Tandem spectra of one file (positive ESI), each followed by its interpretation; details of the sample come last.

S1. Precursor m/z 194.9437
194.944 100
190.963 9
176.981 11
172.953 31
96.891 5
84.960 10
Likely inorganic or metal-containing ion. (p = 0.80). Eluted at 3.3 min.

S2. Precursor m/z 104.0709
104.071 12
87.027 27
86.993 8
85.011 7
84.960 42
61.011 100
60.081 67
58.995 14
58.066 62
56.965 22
C4H10NO2+; most likely C4H9NO2 as [M+H]+. No structure assigned. Eluted at 3.4 min.

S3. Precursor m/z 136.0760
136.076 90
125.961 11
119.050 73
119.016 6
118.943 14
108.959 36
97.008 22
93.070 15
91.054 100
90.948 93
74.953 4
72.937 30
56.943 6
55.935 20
Composition C8H10NO+; not identified further. May be an in-source fragment. Eluted at 3.4 min.

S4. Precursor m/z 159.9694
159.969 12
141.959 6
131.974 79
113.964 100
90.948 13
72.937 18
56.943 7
Likely inorganic or metal-containing ion. (p = 0.80). Eluted at 3.4 min.

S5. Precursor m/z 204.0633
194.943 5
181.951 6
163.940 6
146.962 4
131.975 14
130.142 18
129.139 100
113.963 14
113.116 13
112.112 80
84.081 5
Composition C9H11NNaO3+; not identified further. Another ion of the same compound would help confirm this. Some main peaks are unassigned, so the spectrum may be mixed. Eluted at 3.4 min.

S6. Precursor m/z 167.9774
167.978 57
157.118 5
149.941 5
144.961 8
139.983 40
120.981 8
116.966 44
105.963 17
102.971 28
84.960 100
Likely inorganic or metal-containing ion. (p = 0.80). Eluted at 3.4 min.

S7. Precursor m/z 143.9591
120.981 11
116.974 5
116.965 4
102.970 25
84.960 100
Likely inorganic or metal-containing ion. (p = 0.80). Eluted at 3.4 min.

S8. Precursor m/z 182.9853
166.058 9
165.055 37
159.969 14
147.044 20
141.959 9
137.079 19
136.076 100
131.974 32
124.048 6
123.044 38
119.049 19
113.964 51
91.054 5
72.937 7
Reads as iron adduct ion (FeC5H7N2O2+). This scan alone may not settle the call. (p = 0.76). Eluted at 3.5 min.

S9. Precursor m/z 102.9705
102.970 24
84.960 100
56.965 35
Likely inorganic or metal-containing ion. (p = 0.80). Eluted at 3.5 min.

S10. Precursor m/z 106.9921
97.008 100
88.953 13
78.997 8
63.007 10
Reads as aluminium adduct ion (AlCH4O4+). (p = 0.80). Eluted at 3.5 min.

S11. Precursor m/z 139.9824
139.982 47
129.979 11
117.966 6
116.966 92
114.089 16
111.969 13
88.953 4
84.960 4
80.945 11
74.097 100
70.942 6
Likely inorganic or metal-containing ion. (p = 0.80). Eluted at 3.5 min.

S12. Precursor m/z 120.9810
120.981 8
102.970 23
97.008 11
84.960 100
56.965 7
Likely inorganic or metal-containing ion. (p = 0.80). Eluted at 3.5 min.

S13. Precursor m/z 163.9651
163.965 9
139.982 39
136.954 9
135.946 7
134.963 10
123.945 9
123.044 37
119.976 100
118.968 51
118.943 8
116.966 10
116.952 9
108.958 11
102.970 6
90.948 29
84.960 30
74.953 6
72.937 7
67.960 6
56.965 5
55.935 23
Likely inorganic or metal-containing ion. (p = 0.80). Eluted at 3.5 min.

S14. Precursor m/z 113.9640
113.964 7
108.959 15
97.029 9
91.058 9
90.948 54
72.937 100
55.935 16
Reads as iron adduct ion (FeC2H4NO+). (p = 0.97). Eluted at 3.5 min.

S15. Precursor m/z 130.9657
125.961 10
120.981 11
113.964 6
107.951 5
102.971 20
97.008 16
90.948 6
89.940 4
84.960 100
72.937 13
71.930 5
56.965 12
Likely inorganic or metal-containing ion. (p = 0.80). Eluted at 3.6 min.

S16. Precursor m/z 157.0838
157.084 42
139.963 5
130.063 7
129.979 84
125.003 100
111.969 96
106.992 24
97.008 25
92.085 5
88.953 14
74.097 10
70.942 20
Best ion formula, uncertain: C6H14NaO3+. This spectrum alone may not be enough to confirm it. Some main peaks are unassigned, so the spectrum may be mixed. Eluted at 3.6 min.

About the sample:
Sample metadata: method: positive mode, data-dependent MS2, Q Exactive; run type: pooled QC
Dataset: Metabolomics Workbench ST000288 - GNPS - Metabolomic profiling of AML Cell Lines
Accession: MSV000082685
